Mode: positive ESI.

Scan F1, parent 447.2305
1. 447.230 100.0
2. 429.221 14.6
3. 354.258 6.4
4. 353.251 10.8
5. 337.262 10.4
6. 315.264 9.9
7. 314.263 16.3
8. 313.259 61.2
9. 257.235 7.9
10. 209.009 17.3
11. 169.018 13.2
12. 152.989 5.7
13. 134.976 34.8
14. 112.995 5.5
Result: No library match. Formula: undetermined. Neutral losses: H2O to 429.221. Retention time: 9.5 min.

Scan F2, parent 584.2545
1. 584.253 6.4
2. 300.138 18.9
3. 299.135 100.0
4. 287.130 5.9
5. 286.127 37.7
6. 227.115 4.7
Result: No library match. Tentative formulas, best first: C24H42NO15+, score 0.32. Retention time: 11.6 min.

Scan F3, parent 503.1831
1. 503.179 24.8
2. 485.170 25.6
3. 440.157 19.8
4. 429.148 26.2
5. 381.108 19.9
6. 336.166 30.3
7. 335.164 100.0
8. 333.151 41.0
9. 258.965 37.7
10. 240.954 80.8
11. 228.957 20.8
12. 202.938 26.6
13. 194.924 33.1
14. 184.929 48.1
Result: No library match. Formula: undetermined. Neutral losses: H2O to 485.170. Retention time: 9.3 min.

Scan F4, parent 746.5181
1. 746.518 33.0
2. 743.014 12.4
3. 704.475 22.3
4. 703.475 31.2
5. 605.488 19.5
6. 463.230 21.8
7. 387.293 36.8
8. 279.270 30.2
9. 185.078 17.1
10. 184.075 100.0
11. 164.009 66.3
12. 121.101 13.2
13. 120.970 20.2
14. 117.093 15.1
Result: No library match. Formula: undetermined. Neutral losses: C3H6 to 704.475. Fragments with one fitting formula: 121.101 C9H13+. Retention time: 13.5 min.

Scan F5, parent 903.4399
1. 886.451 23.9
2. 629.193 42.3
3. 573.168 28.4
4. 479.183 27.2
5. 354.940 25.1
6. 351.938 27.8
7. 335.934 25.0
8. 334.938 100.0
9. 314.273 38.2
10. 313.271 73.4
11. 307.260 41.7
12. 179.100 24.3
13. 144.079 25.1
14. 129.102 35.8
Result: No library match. Formula: undetermined. Retention time: 9.6 min.

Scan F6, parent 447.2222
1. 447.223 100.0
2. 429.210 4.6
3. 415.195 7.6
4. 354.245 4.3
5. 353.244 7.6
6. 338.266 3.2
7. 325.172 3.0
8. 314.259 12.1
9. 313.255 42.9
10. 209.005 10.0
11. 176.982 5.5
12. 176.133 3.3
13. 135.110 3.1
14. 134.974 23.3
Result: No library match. Formula: undetermined. Neutral losses: H2O to 429.210, CH4O to 415.195. Retention time: 9.5 min.

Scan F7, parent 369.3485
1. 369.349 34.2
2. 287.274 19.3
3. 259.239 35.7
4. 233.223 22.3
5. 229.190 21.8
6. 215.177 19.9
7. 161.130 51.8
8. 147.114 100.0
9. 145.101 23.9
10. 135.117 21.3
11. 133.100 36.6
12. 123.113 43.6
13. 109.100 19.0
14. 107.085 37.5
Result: The ion is C27H45+. This scan alone may not settle the call. Some main peaks are unassigned, so the spectrum may be mixed. Retention time: 13.3 min.

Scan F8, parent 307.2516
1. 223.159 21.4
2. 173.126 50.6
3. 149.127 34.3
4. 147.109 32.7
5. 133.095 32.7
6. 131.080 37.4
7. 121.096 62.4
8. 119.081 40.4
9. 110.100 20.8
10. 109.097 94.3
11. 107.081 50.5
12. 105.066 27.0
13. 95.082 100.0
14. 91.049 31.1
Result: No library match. Formula: undetermined. Retention time: 11.3 min.

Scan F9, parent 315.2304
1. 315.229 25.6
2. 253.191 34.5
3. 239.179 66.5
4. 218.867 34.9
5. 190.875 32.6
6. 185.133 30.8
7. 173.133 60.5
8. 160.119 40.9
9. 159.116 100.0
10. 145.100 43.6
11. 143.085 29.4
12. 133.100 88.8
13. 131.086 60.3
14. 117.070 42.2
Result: The ion is C21H31O2+. Some main peaks are unassigned, so the spectrum may be mixed. Retention time: 11.2 min.

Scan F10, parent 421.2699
1. 419.271 12.5
2. 386.118 8.4
3. 335.157 11.1
4. 268.161 9.6
5. 170.031 12.1
6. 169.025 100.0 <C9H6NaO2+>
7. 162.015 10.7
8. 155.010 24.5
9. 149.022 9.3 <C8H5O3+>
10. 141.968 9.3
11. 137.010 8.4
12. 117.959 11.0
13. 112.999 69.7
14. 98.985 15.3
Result: Tentative composition C26H38NaO3+. Confidence 0.66. Retention time: 10.0 min.
Possible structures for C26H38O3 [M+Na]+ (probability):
Pentagestrone, CC(=O)C1(O)CCC2C3CC=C4C=C(OC5CCCC5)CCC4(C)C3CCC21C, p=0.11
something else, p=0.89

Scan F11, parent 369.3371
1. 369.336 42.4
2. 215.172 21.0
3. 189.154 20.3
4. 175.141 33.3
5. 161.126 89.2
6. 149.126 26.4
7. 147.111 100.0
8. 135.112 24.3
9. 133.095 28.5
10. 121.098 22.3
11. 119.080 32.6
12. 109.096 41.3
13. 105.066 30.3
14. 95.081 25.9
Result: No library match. Formula: undetermined. Fragments with one fitting formula: 147.111 C6H15N2O2+, 119.080 C4H11N2O2+. Retention time: 13.4 min.

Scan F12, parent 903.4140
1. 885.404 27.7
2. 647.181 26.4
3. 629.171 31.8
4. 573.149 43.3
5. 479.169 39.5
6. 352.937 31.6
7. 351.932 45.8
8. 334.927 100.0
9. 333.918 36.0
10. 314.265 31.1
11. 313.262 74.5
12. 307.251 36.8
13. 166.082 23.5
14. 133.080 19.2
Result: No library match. Formula: undetermined. Neutral losses: H2O to 885.404. Retention time: 9.5 min.

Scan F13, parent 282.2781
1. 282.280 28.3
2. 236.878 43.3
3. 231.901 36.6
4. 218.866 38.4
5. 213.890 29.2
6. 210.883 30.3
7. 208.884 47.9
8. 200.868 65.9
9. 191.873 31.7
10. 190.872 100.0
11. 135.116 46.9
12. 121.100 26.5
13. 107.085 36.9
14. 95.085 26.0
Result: The ion is C18H36NO+. This scan alone may not settle the call. Some main peaks are unassigned, so the spectrum may be mixed. Retention time: 10.8 min.

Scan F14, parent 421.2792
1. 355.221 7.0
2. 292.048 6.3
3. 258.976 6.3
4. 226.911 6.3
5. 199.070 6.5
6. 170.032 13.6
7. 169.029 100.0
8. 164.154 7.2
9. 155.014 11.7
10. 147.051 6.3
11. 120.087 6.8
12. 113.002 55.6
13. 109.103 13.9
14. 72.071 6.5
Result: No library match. Formula: undetermined. Retention time: 10.0 min.

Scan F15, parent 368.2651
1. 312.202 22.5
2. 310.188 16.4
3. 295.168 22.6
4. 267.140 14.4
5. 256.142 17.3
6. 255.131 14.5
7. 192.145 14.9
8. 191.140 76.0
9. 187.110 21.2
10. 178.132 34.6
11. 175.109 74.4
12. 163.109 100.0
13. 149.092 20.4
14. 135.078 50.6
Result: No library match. Formula: undetermined. Neutral losses: C4H8 to 312.202. Retention time: 12.0 min.

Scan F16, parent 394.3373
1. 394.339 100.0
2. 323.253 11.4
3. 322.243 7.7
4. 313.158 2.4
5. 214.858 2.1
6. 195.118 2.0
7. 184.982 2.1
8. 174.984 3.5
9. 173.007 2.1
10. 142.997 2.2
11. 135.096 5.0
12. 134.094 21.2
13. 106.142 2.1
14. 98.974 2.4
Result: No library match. Formula: undetermined. Fragments with one fitting formula: 142.997 C5H3O5+. Retention time: 13.4 min.

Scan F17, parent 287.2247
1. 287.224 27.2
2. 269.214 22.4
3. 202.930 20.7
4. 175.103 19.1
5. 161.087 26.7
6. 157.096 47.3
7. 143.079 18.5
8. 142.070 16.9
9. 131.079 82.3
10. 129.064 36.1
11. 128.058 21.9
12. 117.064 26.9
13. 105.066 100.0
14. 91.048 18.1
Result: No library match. Formula: undetermined. Neutral losses: H2O to 269.214. Retention time: 10.9 min.

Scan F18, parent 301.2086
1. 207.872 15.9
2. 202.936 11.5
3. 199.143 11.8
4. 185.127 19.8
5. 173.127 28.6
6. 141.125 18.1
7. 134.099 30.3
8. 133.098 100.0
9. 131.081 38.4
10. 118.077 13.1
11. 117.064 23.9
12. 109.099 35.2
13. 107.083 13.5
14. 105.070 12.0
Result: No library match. Formula: undetermined. Fragments with one fitting formula: 117.064 C4H9N2O2+. Retention time: 9.9 min.

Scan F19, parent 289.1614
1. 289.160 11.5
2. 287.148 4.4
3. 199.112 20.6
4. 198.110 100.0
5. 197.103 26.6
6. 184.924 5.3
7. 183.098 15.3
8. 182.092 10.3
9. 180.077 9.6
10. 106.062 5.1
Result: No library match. Formula: undetermined. Retention time: 9.9 min.

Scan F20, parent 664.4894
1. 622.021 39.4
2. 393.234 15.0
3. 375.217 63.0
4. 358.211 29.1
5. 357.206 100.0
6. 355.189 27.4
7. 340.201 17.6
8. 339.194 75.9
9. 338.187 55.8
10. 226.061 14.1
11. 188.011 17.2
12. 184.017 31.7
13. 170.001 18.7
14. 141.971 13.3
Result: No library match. Tentative formulas, best first: C35H71NO8P+, score 0.58. Top candidate: [M+H]+ of C35H70NO8P. If C35H71NO8P+: assigned ions: 226.061 C10H13NO3P+, 188.011 C6H7NO4P+, 184.017 C7H7NO3P+, 170.001 C6H5NO3P+. Retention time: 12.2 min.

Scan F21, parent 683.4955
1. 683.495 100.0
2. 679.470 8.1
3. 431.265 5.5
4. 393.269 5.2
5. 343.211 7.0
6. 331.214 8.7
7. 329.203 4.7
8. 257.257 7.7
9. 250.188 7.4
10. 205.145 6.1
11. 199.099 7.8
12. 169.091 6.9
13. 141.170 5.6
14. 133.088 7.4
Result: Tentative composition C39H72O7P+. This ion alone may not settle the call. Retention time: 13.5 min.

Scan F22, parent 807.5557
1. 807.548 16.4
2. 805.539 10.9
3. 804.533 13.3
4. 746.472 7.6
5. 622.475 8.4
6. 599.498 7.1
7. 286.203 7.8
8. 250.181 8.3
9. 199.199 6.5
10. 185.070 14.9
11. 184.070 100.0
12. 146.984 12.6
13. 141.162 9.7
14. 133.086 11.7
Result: Tentative composition C45H80N2O8P+. This scan alone may not settle the call. Retention time: 13.3 min.

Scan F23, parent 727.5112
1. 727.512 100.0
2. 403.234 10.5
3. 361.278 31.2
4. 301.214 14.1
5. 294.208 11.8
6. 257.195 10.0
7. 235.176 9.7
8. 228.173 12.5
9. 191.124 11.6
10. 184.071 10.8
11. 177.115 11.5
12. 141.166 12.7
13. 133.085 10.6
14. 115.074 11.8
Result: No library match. Formula: undetermined. Retention time: 13.4 min.

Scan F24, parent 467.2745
1. 385.296 6.8 <C22H41O5+ (loss of H3O3P)>
2. 346.952 5.7
3. 328.291 15.8
4. 327.288 100.0 <C20H39O3+>
5. 326.133 5.5
6. 313.275 11.2 <C19H37O3+>
7. 297.293 7.3
8. 296.294 15.6
9. 225.103 5.6
10. 199.093 7.8
11. 173.019 9.8
12. 155.011 18.2
13. 109.101 8.7 <C8H13+>
14. 98.985 16.5 <H4O4P+>
Result: Tentative composition C22H44O8P+. Confidence 0.56. Retention time: 9.0 min.

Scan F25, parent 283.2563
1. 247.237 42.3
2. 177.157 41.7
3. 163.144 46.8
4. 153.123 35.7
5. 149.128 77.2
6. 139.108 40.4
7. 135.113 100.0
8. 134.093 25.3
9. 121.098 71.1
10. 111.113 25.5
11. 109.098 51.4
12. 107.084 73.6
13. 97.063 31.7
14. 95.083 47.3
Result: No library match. Formula: undetermined. Retention time: 11.6 min.

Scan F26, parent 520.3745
1. 520.371 54.6 <precursor>
2. 446.334 15.3
3. 406.047 10.6
4. 366.371 51.3 <C24H48NO+>
5. 349.366 50.2
6. 348.362 100.0 <C24H46N+>
7. 333.151 10.8
8. 260.966 11.2
9. 229.006 15.7
10. 209.936 11.8
11. 202.935 10.9
12. 184.925 14.9
13. 184.075 30.7 <C12H10NO+>
14. 155.010 25.2 <C3H8O5P+>
Result: Tentative composition C27H55NO6P+. Confidence 0.78. Retention time: 10.6 min.

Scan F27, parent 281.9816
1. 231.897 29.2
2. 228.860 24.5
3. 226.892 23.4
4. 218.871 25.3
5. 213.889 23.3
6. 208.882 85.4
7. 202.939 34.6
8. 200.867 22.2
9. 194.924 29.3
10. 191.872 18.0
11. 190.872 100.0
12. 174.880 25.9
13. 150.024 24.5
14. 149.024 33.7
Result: Reads as inorganic or metal-containing ion. This scan alone may not settle the call. Confidence 0.78. Retention time: 10.5 min.

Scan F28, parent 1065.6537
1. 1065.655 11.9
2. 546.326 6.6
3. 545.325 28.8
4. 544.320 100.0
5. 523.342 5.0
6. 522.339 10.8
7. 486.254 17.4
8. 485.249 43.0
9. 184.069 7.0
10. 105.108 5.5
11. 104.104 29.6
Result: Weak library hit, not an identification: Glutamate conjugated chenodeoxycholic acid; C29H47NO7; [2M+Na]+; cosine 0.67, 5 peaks. Formula: undetermined. Retention time: 9.0 min.

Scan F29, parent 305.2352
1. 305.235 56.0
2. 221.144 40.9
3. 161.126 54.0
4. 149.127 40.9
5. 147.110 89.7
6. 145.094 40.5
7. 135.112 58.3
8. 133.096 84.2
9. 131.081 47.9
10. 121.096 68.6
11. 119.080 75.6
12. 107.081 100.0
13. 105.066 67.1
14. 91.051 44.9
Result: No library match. Formula: undetermined. Retention time: 10.9 min.

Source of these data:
Sample origin: Homo sapiens
Mass spectrometer: maXis
Sample: method: aqueous extract, maXis; material: gastrointestinal mucosal biopsy or stool
Project: Human dataset
